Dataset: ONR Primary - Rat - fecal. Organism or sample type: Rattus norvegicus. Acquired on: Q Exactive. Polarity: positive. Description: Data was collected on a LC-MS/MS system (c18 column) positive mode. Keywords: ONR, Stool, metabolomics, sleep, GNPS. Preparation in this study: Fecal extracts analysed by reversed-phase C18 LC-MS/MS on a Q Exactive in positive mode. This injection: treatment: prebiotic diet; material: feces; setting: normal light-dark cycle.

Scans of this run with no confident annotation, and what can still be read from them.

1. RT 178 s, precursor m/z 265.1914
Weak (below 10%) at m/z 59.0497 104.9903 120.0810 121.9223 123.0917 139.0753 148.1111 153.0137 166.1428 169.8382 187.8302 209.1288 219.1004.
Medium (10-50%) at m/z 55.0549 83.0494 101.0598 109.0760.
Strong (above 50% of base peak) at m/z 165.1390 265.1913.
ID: Best ion formula, uncertain: C15H25N2O2+. Confidence 0.63.
Assigned peaks: 55.0549 C4H7+; 59.0497 C3H7O+; 83.0494 C5H7O+; 101.0598 C5H9O2+; 109.0760 C6H9N2+; 120.0810 C8H10N+; 165.1390 C10H17N2+; 209.1288 C11H17N2O2+; 265.1913 C15H25N2O2+ precursor

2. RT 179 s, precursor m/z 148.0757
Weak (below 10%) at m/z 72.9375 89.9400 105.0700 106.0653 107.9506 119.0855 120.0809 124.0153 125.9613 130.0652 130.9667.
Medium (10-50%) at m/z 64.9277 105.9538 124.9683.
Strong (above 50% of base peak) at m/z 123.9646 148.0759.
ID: Composition C9H10NO+; not identified further. Much of the strong signal is not assigned to this ion.

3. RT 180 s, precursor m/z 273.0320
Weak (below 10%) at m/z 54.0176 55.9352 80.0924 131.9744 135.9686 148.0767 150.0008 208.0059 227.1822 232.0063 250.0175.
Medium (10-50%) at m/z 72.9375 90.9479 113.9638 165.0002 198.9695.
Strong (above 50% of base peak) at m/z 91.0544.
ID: Likely iron adduct ion: FeC12H13N2O2+. Confidence 0.80.

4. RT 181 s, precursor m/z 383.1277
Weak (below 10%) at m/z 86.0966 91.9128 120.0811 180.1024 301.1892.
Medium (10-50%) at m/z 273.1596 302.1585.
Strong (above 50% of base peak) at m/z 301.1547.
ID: Candidate ion formulas, none certain: C17H23N2O6S+ (score 0.33, explains 57%). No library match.

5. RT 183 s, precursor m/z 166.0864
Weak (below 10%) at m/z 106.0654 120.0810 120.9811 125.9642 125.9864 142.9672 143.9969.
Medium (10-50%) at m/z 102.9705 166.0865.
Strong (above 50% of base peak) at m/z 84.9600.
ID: Composition C9H12NO2+; not identified further. Much of the strong signal is not assigned to this ion.

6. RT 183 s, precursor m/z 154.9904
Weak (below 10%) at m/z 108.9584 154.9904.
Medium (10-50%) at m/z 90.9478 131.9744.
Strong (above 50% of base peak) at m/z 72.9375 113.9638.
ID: Likely inorganic or metal-containing ion. Confidence 0.80.

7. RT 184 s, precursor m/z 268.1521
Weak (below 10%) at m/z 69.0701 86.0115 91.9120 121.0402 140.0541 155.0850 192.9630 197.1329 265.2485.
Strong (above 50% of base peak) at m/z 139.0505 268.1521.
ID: Composition C12H23NNaO4+; not identified further. This ion alone may not settle the call.

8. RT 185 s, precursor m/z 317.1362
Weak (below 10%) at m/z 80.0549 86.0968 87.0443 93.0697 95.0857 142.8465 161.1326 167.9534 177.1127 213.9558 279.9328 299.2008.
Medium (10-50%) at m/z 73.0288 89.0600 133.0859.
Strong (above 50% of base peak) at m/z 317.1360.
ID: Best ion formula, uncertain: C16H22NaO5+. This scan alone may not settle the call. Confidence 0.73.
Assigned peaks: 73.0288 C3H5O2+; 87.0443 C4H7O2+; 89.0600 C4H9O2+; 93.0697 C7H9+; 95.0857 C7H11+; 133.0859 C6H13O3+; 161.1326 C12H17+; 177.1127 C8H17O4+; 317.1360 C16H22NaO5+ precursor

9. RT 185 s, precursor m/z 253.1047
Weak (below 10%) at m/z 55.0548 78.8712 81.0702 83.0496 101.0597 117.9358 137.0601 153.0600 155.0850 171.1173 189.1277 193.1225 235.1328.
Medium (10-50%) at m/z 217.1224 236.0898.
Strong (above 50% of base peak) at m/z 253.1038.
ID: Best ion formula, uncertain: C11H18NaO5+. This ion alone may not settle the call.

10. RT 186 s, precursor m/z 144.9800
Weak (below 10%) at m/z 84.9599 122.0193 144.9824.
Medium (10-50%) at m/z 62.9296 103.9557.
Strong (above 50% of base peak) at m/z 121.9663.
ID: Likely inorganic or metal-containing ion. Confidence 0.80.

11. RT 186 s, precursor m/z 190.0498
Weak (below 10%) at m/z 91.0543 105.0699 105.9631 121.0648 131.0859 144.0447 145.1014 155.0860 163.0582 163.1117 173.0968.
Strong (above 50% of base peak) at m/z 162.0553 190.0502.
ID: [M+H]+ of C10H7NO3; a weak lead is Kynurenic acid, O=C(O)c1cc(=O)c2ccccc2[nH]1 or something close to it. Likely class: Quinolines and derivatives. Confidence 0.53.
Assigned peaks: 162.0553 C9H8NO2+; 190.0502 C10H8NO3+ precursor
Chance of each structure for C10H7NO3 [M+H]+: Kynurenic acid, O=C(O)c1cc(=O)c2ccccc2[nH]1 (0.26); 8-hydroxy-2-quinolinecarboxylic acid, O=C(O)c1ccc2cccc(O)c2n1 (0.05); not listed (0.69)

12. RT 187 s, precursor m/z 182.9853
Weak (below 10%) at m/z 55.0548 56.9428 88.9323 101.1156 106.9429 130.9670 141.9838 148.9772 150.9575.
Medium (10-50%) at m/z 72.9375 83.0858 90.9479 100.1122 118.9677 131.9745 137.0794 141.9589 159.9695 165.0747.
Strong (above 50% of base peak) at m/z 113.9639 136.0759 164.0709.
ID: Likely iron adduct ion: FeC5H7N2O2+. This scan alone may not settle the call. Confidence 0.92.

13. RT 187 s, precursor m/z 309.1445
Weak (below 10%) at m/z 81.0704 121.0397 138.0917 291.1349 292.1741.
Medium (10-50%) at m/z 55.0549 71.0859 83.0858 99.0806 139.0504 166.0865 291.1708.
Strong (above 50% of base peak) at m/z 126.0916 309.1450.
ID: Best ion formula, uncertain: C15H21N2O5+. This scan alone may not settle the call. Confidence 0.71.
Assigned peaks: 55.0549 C4H7+; 71.0859 C5H11+; 83.0858 C6H11+; 99.0806 C6H11O+; 126.0916 C7H12NO+; 139.0504 C6H7N2O2+; 166.0865 C9H12NO2+; 291.1349 C15H19N2O4+; 309.1450 C15H21N2O5+ precursor

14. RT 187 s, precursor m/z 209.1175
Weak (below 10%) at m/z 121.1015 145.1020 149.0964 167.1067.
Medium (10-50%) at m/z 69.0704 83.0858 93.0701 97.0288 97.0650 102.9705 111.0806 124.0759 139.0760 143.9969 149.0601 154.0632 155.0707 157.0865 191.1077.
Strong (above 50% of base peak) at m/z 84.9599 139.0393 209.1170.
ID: Composition C12H17O3+; not identified further. Confidence 1.00.
Assigned peaks: 69.0704 C5H9+; 83.0858 C6H11+; 93.0701 C7H9+; 97.0288 C5H5O2+; 97.0650 C6H9O+; 111.0806 C7H11O+; 121.1015 C9H13+; 139.0393 C7H7O3+; 139.0760 C8H11O2+; 145.1020 C11H13+; 149.0601 C9H9O2+; 149.0964 C10H13O+; 154.0632 C8H10O3+•; 155.0707 C8H11O3+; 157.0865 C8H13O3+; 167.1067 C10H15O2+; 191.1077 C12H15O2+; 209.1170 C12H17O3+ precursor

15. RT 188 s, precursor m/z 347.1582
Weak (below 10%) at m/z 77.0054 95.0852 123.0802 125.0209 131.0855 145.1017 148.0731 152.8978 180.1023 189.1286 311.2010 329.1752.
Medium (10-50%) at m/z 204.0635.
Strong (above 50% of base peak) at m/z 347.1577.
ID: Best ion formula, uncertain: C16H24N2NaO5+. This scan alone may not settle the call. Confidence 0.72.
Assigned peaks: 95.0852 C7H11+; 123.0802 C8H11O+; 125.0209 C4H6NaO3+; 131.0855 C10H11+; 145.1017 C11H13+; 148.0731 C7H11NNaO+; 180.1023 C10H14NO2+; 189.1286 C13H17O+; 204.0635 C9H11NNaO3+; 347.1577 C16H24N2NaO5+ precursor

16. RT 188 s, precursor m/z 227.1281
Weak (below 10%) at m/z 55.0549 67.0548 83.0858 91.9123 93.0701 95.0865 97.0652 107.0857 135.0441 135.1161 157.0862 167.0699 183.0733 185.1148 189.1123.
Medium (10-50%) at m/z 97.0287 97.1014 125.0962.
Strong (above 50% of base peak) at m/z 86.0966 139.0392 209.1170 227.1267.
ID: Precursor loses H2O to 209.1170. By mass alone: 157.0862 C8H13O3+, 139.0392 C7H7O3+, 125.0962 C8H13O+, 107.0857 C8H11+, 97.1014 C7H13+, 97.0652 C6H9O+, 97.0287 C5H5O2+, 86.0966 C5H12N+, 83.0858 C6H11+, 67.0548 C5H7+, 55.0549 C4H7+. Commonly read as 86.0966 (leucine or isoleucine immonium), though other structures fit. Formula: undetermined. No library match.

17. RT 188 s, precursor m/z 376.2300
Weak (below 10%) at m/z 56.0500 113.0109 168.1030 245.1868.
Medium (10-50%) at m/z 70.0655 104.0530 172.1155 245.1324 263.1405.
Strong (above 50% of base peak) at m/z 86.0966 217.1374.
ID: By mass alone: 168.1030 C9H14NO2+, 86.0966 C5H12N+, 70.0655 C4H8N+, 56.0500 C3H6N+. Commonly read as 86.0966 (leucine or isoleucine immonium), 70.0655 (proline immonium), though other structures fit. Formula: undetermined. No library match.

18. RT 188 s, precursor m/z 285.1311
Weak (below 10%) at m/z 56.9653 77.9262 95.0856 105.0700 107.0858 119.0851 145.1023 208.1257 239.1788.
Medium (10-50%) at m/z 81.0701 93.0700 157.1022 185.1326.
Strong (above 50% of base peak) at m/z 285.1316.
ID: Best ion formula, uncertain: C18H21OS+. Confidence 0.54.
Assigned peaks: 81.0701 C6H9+; 93.0700 C7H9+; 95.0856 C7H11+; 105.0700 C8H9+; 107.0858 C8H11+; 119.0851 C9H11+; 145.1023 C11H13+; 157.1022 C12H13+; 185.1326 C14H17+; 208.1257 C16H16+•; 285.1316 C18H21OS+ precursor
Chance of each structure for C18H20OS [M+H]+: CCC1=CC(CSc2ccccc2)=CCC=C1C(C)=O (0.10); not listed (0.90)

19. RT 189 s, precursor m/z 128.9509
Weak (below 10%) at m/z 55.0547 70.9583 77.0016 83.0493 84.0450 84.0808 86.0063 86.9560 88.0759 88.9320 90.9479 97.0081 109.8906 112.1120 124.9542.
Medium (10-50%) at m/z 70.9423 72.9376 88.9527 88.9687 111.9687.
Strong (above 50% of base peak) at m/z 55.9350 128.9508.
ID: Likely inorganic or metal-containing ion. Confidence 0.80.

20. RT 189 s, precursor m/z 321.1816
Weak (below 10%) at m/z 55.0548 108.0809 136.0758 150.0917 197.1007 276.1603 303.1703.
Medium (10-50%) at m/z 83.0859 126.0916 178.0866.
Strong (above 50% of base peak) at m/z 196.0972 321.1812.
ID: Best ion formula, uncertain: C17H25N2O4+. Confidence 0.81.
Assigned peaks: 55.0548 C4H7+; 83.0859 C6H11+; 108.0809 C7H10N+; 126.0916 C7H12NO+; 178.0866 C10H12NO2+; 196.0972 C10H14NO3+; 321.1812 C17H25N2O4+ precursor

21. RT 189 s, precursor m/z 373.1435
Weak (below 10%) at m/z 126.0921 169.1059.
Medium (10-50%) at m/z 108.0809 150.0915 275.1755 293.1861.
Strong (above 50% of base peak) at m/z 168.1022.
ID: Precursor loses SO3 to 293.1861. By mass alone: 150.0915 C9H12NO+, 126.0921 C7H12NO+, 108.0809 C7H10N+. Candidate ion formulas, none certain: C16H25N2O6S+ (score 0.33, explains 86%). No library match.

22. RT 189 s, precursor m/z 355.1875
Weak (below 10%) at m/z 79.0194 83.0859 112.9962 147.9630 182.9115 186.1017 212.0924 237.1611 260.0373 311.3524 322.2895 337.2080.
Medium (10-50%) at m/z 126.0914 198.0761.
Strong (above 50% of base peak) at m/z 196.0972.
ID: By mass alone: 126.0914 C7H12NO+, 83.0859 C6H11+. Candidate ion formulas, none certain: C17H27N2O6+ (score 0.12, explains 62%). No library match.
